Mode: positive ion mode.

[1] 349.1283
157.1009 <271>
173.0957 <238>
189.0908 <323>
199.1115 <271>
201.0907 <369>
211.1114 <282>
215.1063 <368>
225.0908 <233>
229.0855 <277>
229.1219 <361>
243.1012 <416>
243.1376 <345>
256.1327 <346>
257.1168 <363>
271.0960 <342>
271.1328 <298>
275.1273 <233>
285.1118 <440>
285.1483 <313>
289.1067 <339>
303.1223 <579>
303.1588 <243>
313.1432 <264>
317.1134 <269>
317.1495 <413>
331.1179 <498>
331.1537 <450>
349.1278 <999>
Fragments: 331.1179 C18H19O6+, 303.1223 C17H19O5+, 285.1118 C17H17O4+, 243.1012 C15H15O3+, 215.1063 C14H15O2+, 201.0907 C13H13O2+. Likely formula C18H20O7 ([M+H]+, ion C18H21O7+). (p = 0.79). RT 4.8 min.

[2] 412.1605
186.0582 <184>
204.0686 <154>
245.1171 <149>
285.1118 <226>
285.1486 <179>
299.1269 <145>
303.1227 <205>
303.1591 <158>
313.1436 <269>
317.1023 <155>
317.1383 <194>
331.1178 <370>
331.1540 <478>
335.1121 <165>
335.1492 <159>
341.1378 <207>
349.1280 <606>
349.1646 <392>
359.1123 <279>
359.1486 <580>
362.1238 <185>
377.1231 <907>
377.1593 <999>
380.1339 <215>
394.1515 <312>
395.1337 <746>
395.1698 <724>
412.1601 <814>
Assigned ions: 395.1337 C19H23O9+, 377.1231 C19H21O8+, 359.1123 C19H19O7+, 349.1280 C18H21O7+, 331.1178 C18H19O6+, 285.1118 C17H17O4+. Ion formula C19H26NO9+; adduct and structure open. (p = 0.99). RT 4.7 min.

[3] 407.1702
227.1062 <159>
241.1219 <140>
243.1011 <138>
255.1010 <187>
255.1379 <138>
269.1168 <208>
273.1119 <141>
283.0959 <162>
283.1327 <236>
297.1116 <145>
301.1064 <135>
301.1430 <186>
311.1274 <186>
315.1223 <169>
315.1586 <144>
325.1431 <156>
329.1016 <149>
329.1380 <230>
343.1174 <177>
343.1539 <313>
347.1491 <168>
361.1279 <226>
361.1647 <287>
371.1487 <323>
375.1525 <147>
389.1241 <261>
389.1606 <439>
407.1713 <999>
Fragment formulas: 371.1487 C21H23O6+, 361.1647 C20H25O6+, 361.1279 C19H21O7+, 343.1539 C20H23O5+, 329.1380 C19H21O5+, 283.1327 C18H19O3+. Likely formula C21H26O8 ([M+H]+, ion C21H27O8+). (p = 0.94). RT 5.0 min.

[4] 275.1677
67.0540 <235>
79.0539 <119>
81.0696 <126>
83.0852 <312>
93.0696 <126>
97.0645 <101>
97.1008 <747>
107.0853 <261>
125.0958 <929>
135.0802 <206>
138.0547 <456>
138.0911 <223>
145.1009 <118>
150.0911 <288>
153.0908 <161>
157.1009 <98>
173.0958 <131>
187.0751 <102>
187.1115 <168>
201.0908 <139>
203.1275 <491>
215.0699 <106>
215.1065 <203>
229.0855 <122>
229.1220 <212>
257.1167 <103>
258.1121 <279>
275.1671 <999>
Small ions: 125.0958 C8H13O+, 97.1008 C7H13+, 97.0645 C6H9O+, 83.0852 C6H11+, 81.0696 C6H9+, 67.0540 C5H7+. RT 4.7 min.

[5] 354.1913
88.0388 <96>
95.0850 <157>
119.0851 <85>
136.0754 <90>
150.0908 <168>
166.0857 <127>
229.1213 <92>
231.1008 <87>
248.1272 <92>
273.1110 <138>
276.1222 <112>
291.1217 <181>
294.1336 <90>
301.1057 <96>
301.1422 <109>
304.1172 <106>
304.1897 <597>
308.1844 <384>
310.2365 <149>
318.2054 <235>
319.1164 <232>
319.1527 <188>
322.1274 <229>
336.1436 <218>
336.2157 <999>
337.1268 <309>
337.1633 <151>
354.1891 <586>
Main product ions: 337.1633 C18H25O6+, 319.1527 C18H23O5+, 308.1844 C17H26NO4+, 291.1217 C16H19O5+, 150.0908 C9H12NO+, 95.0850 C7H11+. Best ion formula, uncertain: C18H28NO6+. RT 4.9 min.

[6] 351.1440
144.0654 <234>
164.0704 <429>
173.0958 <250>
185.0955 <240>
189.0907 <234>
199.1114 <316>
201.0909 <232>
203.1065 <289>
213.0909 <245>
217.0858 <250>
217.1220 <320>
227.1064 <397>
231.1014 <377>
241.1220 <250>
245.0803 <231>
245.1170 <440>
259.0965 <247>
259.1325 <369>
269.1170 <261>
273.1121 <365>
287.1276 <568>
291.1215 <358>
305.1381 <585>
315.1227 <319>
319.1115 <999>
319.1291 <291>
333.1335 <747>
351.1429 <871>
Fragment formulas: 333.1335 C18H21O6+, 305.1381 C17H21O5+, 287.1276 C17H19O4+, 245.1170 C15H17O3+. Likely formula C18H22O7 ([M+H]+, ion C18H23O7+). (p = 0.93). RT 4.7 min.

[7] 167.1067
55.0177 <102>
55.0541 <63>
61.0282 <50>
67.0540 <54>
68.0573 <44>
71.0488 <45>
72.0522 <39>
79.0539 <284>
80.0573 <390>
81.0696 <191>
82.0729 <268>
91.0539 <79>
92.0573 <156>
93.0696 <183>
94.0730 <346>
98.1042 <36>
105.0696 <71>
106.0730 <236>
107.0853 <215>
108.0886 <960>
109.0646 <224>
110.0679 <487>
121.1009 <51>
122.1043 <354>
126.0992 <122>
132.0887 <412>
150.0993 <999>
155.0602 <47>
Main product ions: 109.0646 C7H9O+, 107.0853 C8H11+, 81.0696 C6H9+, 79.0539 C6H7+. Ion formula C10H15O2+; adduct and structure open. Possibly formed in the source. Some main peaks are unassigned, so the spectrum may be mixed. RT 4.9 min.

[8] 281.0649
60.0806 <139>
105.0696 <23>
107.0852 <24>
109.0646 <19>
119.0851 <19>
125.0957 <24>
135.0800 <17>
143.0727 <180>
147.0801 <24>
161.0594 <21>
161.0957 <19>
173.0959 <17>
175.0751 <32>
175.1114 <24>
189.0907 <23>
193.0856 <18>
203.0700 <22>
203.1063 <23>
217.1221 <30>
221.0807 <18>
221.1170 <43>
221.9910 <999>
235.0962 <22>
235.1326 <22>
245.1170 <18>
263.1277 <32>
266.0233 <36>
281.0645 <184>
Peaks explained: 221.9910 C10H9BrN+, 60.0806 C3H10N+. Likely formula C13H18BrN2 ([M]+, ion C13H18BrN2+). (p = 0.82). RT 4.7 min.
Structure candidates for C13H18BrN2 [M]+, most likely first: 2-(5-bromo-1H-indol-3-yl)ethyl-trimethylazanium, C[N+](C)(C)CCc1c[nH]c2ccc(Br)cc12 (0.16) | C[N+](C)(C)CCc1c[nH]c2cc(Br)ccc12 (in silico) (0.05) | something else (0.79)

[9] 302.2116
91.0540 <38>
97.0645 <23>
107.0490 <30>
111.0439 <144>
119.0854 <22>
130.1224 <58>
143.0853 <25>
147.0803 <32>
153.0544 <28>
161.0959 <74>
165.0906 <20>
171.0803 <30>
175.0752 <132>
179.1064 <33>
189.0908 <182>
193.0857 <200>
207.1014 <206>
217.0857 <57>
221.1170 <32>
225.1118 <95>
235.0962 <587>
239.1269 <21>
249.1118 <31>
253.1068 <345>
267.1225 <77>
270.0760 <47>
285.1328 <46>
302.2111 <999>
Small ions: 130.1224 C7H16NO+, 111.0439 C6H7O2+, 107.0490 C7H7O+, 91.0540 C7H7+. RT 4.9 min.

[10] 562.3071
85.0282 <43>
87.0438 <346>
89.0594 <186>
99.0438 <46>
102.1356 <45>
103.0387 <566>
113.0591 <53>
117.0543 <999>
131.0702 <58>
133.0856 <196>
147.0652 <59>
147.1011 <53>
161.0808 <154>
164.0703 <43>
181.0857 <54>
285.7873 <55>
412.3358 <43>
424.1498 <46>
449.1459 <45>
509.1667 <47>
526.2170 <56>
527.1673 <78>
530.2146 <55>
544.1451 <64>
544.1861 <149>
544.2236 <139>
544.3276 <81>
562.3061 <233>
Main product ions: 161.0808 C7H13O4+, 133.0856 C6H13O3+, 117.0543 C5H9O3+, 103.0387 C4H7O3+, 89.0594 C4H9O2+, 87.0438 C4H7O2+. [M+NH4]+ of C23H44O14; best candidate, uncertain: COC(=O)COCCOCCOCCOCCOCCOCCOCCOCCOCCOCC(=O)O. Likely class: Carboxylic acids and derivatives. (p = 0.58). RT 4.7 min.
Structure candidates for C23H44O14 [M+NH4]+, most likely first: COC(=O)COCCOCCOCCOCCOCCOCCOCCOCCOCCOCC(=O)O (0.58) | something else (0.42)

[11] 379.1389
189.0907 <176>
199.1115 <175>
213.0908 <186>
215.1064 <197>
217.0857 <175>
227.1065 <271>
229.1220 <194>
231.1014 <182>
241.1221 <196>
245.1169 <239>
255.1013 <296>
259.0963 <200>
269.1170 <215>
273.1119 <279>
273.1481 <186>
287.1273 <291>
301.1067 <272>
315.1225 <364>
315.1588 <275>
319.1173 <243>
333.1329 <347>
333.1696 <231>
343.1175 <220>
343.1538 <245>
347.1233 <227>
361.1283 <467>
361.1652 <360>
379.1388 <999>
Assigned ions: 361.1283 C19H21O7+, 333.1329 C18H21O6+, 315.1225 C18H19O5+. Likely formula C19H22O8 ([M+H]+, ion C19H23O8+). (p = 0.84). RT 4.9 min.

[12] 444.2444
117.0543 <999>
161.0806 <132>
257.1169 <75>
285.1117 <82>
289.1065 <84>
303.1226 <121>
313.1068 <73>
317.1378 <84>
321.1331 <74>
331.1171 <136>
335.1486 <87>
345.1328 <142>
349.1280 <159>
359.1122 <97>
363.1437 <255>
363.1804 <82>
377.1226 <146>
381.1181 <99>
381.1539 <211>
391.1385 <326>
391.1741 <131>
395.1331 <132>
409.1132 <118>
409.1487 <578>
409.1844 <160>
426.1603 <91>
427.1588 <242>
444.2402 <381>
Peaks explained: 161.0806 C7H13O4+, 117.0543 C5H9O3+. Tentatively COC(=O)COCCOCCOCCOCCOCCOCCOCC(=O)OC or a related isomer (C18H34O11, [M+NH4]+). Some main peaks are unassigned, so the spectrum may be mixed. RT 5.0 min.

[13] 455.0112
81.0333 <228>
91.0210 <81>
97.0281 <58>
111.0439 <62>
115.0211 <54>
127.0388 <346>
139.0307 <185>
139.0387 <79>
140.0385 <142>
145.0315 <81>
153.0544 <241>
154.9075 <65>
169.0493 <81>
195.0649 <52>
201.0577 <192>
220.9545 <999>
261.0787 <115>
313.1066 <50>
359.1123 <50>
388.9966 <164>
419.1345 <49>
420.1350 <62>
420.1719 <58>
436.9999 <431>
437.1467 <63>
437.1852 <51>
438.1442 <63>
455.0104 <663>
Neutral losses: H2O to 436.9999. Small ions: 169.0493 C8H9O4+, 153.0544 C8H9O3+, 139.0387 C7H7O3+, 127.0388 C6H7O3+, 111.0439 C6H7O2+, 97.0281 C5H5O2+, 81.0333 C5H5O+. RT 4.7 min.

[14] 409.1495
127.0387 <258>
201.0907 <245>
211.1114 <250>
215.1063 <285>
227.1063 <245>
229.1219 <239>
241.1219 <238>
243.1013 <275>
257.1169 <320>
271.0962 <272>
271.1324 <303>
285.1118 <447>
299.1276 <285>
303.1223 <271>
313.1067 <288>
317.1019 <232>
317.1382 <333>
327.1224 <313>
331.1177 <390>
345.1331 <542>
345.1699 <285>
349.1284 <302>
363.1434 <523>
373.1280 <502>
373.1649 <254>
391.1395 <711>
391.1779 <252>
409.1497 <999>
Fragments: 373.1280 C20H21O7+, 363.1434 C19H23O7+, 345.1331 C19H21O6+, 285.1118 C17H17O4+. Likely formula C20H24O9 ([M+H]+, ion C20H25O9+). (p = 0.84). RT 4.7 min.

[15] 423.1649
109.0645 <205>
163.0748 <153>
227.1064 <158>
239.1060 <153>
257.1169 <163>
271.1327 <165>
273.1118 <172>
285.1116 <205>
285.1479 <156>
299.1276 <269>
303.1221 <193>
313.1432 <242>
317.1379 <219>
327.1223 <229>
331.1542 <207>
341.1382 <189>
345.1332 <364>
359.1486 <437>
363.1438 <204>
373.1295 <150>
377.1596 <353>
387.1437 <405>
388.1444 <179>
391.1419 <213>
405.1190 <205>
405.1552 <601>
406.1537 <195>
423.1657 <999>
Fragment formulas: 387.1437 C21H23O7+, 359.1486 C20H23O6+, 345.1332 C19H21O6+. Likely formula C21H26O9 ([M+H]+, ion C21H27O9+). (p = 0.83). RT 4.9 min.

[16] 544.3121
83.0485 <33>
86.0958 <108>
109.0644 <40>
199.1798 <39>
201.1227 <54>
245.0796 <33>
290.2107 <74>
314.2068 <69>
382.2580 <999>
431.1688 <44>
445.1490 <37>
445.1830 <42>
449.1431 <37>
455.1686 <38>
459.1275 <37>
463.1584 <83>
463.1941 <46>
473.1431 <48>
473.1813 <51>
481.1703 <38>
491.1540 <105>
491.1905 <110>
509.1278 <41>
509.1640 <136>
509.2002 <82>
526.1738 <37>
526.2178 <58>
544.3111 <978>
Best ion formula, uncertain: C27H46NO10+. This scan alone may not settle the call. (p = 0.79). RT 4.9 min.

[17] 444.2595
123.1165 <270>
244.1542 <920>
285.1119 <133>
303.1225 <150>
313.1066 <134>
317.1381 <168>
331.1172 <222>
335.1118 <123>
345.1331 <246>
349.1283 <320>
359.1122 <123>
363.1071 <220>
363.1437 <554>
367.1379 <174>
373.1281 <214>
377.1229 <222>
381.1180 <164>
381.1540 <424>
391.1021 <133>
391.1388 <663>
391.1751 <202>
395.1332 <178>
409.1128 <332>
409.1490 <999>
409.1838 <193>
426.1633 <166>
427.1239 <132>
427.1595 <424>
Best ion formula, uncertain: C22H38NO8+. This spectrum alone may not be enough to confirm it. Some main peaks are unassigned, so the spectrum may be mixed. RT 4.7 min.

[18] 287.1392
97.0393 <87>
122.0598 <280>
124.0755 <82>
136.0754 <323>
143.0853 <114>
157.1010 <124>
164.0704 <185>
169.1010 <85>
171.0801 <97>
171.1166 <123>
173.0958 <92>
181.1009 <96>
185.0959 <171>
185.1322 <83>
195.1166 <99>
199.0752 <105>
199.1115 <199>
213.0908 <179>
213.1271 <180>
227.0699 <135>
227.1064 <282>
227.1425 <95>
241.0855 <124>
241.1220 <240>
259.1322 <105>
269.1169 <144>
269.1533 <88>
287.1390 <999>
Formula candidates: C16H19N2O3+ (score 0.80, explains 95%). The first would be C16H18N2O3 as [M+H]+. Small ions: 171.1166 C13H15+, 169.1010 C13H13+, 157.1010 C12H13+, 143.0853 C11H11+, 136.0754 C8H10NO+, 124.0755 C7H10NO+, 122.0598 C7H8NO+, 97.0393 C4H5N2O+. Possible markers: 136.0754 (tyrosine immonium). RT 4.8 min.

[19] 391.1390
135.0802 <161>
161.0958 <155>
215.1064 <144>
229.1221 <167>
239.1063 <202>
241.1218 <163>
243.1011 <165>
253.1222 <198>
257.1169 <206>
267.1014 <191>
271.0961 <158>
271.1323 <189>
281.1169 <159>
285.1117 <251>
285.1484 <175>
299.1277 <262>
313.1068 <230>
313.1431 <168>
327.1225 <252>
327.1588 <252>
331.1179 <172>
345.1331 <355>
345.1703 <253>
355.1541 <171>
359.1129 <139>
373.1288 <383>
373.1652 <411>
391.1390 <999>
Likely formula C20H22O8 ([M+H]+, ion C20H23O8+). (p = 0.84). RT 4.9 min.
Structure candidates for C20H22O8 [M+H]+, most likely first: COC(=O)C(C)c1oc(=O)cc2c1CC1OC(=O)C3(C)C(O)C4OC4C2(C)C13 (0.11) | something else (0.89)

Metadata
Mass spectrometer: Orbitrap Fusion Lumos
Preparation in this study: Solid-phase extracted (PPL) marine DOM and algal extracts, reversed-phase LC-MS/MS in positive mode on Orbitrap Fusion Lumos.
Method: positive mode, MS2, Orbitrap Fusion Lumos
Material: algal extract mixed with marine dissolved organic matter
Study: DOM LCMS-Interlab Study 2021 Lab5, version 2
